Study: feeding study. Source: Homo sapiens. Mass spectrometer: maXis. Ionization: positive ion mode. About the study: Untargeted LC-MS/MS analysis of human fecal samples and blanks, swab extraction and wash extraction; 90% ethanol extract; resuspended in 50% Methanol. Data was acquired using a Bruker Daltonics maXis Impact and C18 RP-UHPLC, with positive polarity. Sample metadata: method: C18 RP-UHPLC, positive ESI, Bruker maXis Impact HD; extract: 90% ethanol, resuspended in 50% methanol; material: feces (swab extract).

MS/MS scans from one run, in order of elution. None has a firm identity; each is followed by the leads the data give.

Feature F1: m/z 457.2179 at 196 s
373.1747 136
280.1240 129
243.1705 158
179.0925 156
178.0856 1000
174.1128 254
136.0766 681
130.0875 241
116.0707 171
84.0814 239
Low-mass fragments fit 116.0707 C5H10NO2+, 84.0814 C5H10N+. Possible markers: 84.0814 (lysine or pipecolate immonium). Candidate ion formulas, none certain: C21H33N2O9+ (100% of fragment height).

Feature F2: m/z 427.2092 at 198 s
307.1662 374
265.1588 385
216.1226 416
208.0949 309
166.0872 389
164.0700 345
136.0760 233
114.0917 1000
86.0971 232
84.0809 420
Precursor loses C6H10O5 to 265.1588. Low-mass fragments fit 86.0971 C5H12N+, 84.0809 C5H10N+. Possible markers: 86.0971 (leucine or isoleucine immonium), 84.0809 (lysine or pipecolate immonium).

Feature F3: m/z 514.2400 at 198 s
281.1127 272 (C13H17N2O5+)
239.1034 527 (C11H15N2O4+)
230.1398 337 (C11H20NO4+)
213.1219 341 (C10H17N2O3+)
195.1124 299 (C10H15N2O2+)
185.1290 296 (C9H17N2O2+)
182.0814 671 (C9H12NO3+)
136.0754 329 (C8H10NO+)
128.1070 1000 (C7H14NO+)
86.0963 400 (C5H12N+)
C23H36N3O10+; most likely C23H35N3O10 as [M+H]+. No structure assigned.

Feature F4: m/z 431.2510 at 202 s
229.1185 864 (C10H17N2O4+)
215.1405 206 (C10H19N2O3+)
185.1298 444 (C9H17N2O2+)
183.1137 546 (C9H15N2O2+)
180.1031 202 (C10H14NO2+)
158.1360 232
157.1335 1000 (C8H17N2O+)
118.0868 213 (C5H12NO2+)
86.0966 498 (C5H12N+)
84.0813 338 (C5H10N+)
Ion formula probably C19H35N4O7+. A better scan would help confirm this.

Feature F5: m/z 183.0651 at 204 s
165.0553 172 (C9H9O3+ (H2O lost))
137.0241 1000 (C7H5O3+ (C2H6O lost))
123.0811 473
111.0445 270 (C6H7O2+ (C3H4O2 lost))
97.9677 156
93.0690 142 (C7H9+ (C2H2O4 lost))
93.0336 658 (C6H5O+ (C3H6O3 lost))
81.0326 241 (C5H5O+)
79.0540 126 (C6H7+)
65.0394 385 (C5H5+)
[M+H]+ of C9H10O4; best candidate, uncertain: Ethyl 3,4-dihydroxybenzoate, CCOC(=O)c1ccc(O)c(O)c1.
Possible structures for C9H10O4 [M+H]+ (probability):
- Ethyl 3,4-dihydroxybenzoate, CCOC(=O)c1ccc(O)c(O)c1 (0.70)
- not listed (0.30)

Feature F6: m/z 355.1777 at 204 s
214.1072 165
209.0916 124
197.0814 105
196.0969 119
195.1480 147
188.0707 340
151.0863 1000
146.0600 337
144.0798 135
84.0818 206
Low-mass fragments fit 84.0818 C5H10N+. Possible markers: 84.0818 (lysine or pipecolate immonium). Candidate ion formulas, none certain: C19H23N4O3+ (96% of fragment height); C17H28N2O4P+ (96% of fragment height).

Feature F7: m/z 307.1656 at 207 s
208.0986 281 (C11H14NO3+ (C5H9NO lost))
180.1042 189
162.0925 347 (C10H12NO+)
148.0763 203 (C9H10NO+)
144.0812 149 (C10H10N+)
136.0760 1000 (C8H10NO+)
120.0814 163 (C8H10N+)
119.0496 250 (C8H7O+)
114.0917 705 (C6H12NO+)
96.0819 139 (C6H10N+)
Ion formula probably C16H23N2O4+.

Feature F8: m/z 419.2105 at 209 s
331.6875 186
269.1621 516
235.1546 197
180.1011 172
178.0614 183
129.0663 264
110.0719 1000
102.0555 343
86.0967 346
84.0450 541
Low-mass fragments fit 102.0555 C4H8NO2+, 86.0967 C5H12N+, 84.0450 C4H6NO+. Possible markers: 86.0967 (leucine or isoleucine immonium), 84.0450 (glutamate or glutamine fragment).

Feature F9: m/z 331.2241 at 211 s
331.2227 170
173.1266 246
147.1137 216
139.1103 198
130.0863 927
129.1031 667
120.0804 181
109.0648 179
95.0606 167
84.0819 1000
Low-mass fragments fit 95.0606 C5H7N2+, 84.0819 C5H10N+. Possible markers: 84.0819 (lysine or pipecolate immonium). Candidate ion formulas, none certain: C16H31N2O5+ (79% of fragment height).

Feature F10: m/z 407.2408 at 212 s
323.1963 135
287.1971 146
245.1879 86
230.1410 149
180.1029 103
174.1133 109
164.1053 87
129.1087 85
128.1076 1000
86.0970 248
Low-mass fragments fit 86.0970 C5H12N+. Possible markers: 86.0970 (leucine or isoleucine immonium). Candidate ion formulas, none certain: C18H35N2O8+ (92% of fragment height).

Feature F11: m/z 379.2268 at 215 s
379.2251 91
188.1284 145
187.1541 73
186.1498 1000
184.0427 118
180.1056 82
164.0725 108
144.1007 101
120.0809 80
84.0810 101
Low-mass fragments fit 84.0810 C5H10N+. Candidate ion formulas, none certain: C17H35N2O5S+ (91% of fragment height).

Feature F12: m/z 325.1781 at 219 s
182.0818 116 (C9H12NO3+)
165.0746 82
164.0720 1000 (C9H10NO2+)
137.0791 51
136.0766 379 (C8H10NO+)
126.0927 36
124.0762 73 (C7H10NO+)
98.0972 69 (C6H12N+)
84.0813 23
83.0868 24
Ion formula probably C16H25N2O5+. This spectrum alone may not be enough to confirm it.

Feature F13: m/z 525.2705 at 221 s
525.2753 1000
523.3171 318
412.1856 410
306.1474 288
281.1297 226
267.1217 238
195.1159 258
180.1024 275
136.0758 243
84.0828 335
No confident match or formula.

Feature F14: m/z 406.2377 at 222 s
225.1624 92 (C17H21+)
197.1664 505 (C11H21N2O+)
194.0849 114
180.1036 95 (C10H14NO2+)
169.1712 1000 (C10H21N2+)
148.0777 99
141.1036 259 (C7H13N2O+)
136.0762 138 (C8H10NO+)
98.0973 221 (C6H12N+)
84.0818 631 (C5H10N+)
Ion formula probably C21H32N3O5+.

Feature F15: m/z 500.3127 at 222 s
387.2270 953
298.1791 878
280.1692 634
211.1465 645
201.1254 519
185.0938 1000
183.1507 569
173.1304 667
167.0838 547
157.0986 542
No confident match or formula.

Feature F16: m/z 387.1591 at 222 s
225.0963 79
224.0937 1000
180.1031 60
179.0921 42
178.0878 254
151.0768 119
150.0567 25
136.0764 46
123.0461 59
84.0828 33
Candidate ion formulas, none certain: C17H27N2O6S+ (90% of fragment height).

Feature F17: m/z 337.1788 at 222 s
192.1044 113
180.1050 137
178.0876 243 (C10H12NO2+)
144.1034 716 (C7H14NO2+)
136.0771 121 (C8H10NO+)
126.0922 202 (C7H12NO+)
120.0820 175 (C8H10N+)
114.0926 1000 (C6H12NO+)
86.0979 211 (C5H12N+)
84.0816 150 (C5H10N+)
C17H25N2O5+; most likely C17H24N2O5 as [M+H]+. No structure assigned. Likely class: Carboxylic acids and derivatives. A better scan would help confirm this.
Possible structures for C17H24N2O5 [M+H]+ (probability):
- CC(C)CC(NC(=O)C(Cc1ccccc1)NCC(=O)O)C(=O)O (0.40)
- CC(C)CC(NC(=O)CNC(Cc1ccccc1)C(=O)O)C(=O)O (in silico) (0.04)
- not listed (0.56)

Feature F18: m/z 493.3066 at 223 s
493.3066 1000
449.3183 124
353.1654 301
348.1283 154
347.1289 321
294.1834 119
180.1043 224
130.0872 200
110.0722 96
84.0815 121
Precursor loses CO2 to 449.3183. Low-mass fragments fit 84.0815 C5H10N+. Possible markers: 84.0815 (lysine or pipecolate immonium).

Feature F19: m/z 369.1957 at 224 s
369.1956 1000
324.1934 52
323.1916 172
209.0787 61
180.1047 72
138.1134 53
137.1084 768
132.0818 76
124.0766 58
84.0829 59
Precursor loses CH2O2 to 323.1916. Low-mass fragments fit 137.1084 C8H13N2+. Candidate ion formulas, none certain: C17H29N4O3S+ (79% of fragment height).

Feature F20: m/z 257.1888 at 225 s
211.0757 69
180.1082 55
155.1192 250 (C8H15N2O+)
137.0954 53 (C9H13O+)
130.0672 75
127.1241 173 (C7H15N2+)
97.0646 57 (C6H9O+)
88.0406 255 (C3H6NO2+)
87.0997 91
86.0979 1000 (C5H12N+)
Ion formula probably C13H25N2O3+. This spectrum alone may not be enough to confirm it.
Possible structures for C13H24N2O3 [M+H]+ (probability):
- NCCCCCCCC(=O)N1CCCC1C(=O)O (in silico) (0.12)
- not listed (0.88)

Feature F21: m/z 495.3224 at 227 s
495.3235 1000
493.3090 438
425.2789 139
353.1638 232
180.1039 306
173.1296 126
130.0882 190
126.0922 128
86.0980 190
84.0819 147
Low-mass fragments fit 86.0980 C5H12N+, 84.0819 C5H10N+. Possible markers: 86.0980 (leucine or isoleucine immonium), 84.0819 (lysine or pipecolate immonium).

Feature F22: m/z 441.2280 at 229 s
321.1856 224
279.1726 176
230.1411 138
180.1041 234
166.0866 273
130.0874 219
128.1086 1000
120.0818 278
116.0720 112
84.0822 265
Precursor loses C6H10O5 to 279.1726. Low-mass fragments fit 128.1086 C7H14NO+, 116.0720 C5H10NO2+, 84.0822 C5H10N+. Possible markers: 84.0822 (lysine or pipecolate immonium).

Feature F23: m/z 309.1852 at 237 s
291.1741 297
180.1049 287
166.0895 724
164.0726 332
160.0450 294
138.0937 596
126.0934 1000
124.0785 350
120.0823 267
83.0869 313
Precursor loses H2O to 291.1741. Low-mass fragments fit 83.0869 C6H11+.

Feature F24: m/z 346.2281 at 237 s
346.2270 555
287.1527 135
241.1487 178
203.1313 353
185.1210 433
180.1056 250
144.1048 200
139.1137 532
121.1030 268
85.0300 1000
Precursor loses C3H9N to 287.1527. Low-mass fragments fit 85.0300 C4H5O2+.

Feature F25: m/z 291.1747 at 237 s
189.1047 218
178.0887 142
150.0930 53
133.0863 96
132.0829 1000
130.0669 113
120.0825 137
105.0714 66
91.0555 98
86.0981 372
Low-mass fragments fit 86.0981 C5H12N+. Possible markers: 86.0981 (leucine or isoleucine immonium). Candidate ion formulas, none certain: C13H27N2O3S+ (93% of fragment height).

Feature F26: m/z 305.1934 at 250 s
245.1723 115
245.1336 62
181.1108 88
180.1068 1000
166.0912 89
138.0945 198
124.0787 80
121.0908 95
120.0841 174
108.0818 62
Precursor loses C2H4O2 to 245.1723. Low-mass fragments fit 108.0818 C7H10N+.

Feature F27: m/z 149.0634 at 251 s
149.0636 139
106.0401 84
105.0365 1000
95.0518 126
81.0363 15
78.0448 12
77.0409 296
Candidate ion formulas, none certain: C6H13O2S+ (68% of fragment height).

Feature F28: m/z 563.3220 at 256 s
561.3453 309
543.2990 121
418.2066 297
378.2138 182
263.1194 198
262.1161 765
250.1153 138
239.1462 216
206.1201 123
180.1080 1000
No confident match or formula.

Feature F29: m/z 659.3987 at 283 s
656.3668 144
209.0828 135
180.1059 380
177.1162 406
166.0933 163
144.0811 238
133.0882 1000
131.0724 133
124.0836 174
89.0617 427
Low-mass fragments fit 144.0811 C10H10N+.

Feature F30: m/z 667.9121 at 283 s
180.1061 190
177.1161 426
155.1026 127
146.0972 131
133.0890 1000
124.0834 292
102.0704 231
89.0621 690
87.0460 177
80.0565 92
Low-mass fragments fit 146.0972 C10H12N+.

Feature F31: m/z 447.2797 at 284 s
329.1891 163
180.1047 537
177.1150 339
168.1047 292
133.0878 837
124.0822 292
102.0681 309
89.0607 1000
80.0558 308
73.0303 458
Low-mass fragments fit 89.0607 C4H9O2+. Possible markers: 89.0607 (polyethylene glycol unit).

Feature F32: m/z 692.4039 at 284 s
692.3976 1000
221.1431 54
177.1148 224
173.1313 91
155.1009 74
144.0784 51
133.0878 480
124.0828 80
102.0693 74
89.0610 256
Low-mass fragments fit 89.0610 C4H9O2+. Possible markers: 89.0610 (polyethylene glycol unit).

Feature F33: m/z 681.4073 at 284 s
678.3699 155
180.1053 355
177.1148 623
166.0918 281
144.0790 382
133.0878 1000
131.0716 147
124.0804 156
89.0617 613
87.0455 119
Low-mass fragments fit 87.0455 C4H7O2+.

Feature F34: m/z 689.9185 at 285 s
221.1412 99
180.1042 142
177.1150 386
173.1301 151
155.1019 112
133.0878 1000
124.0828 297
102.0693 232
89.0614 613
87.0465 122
Low-mass fragments fit 89.0614 C4H9O2+. Possible markers: 89.0614 (polyethylene glycol unit).
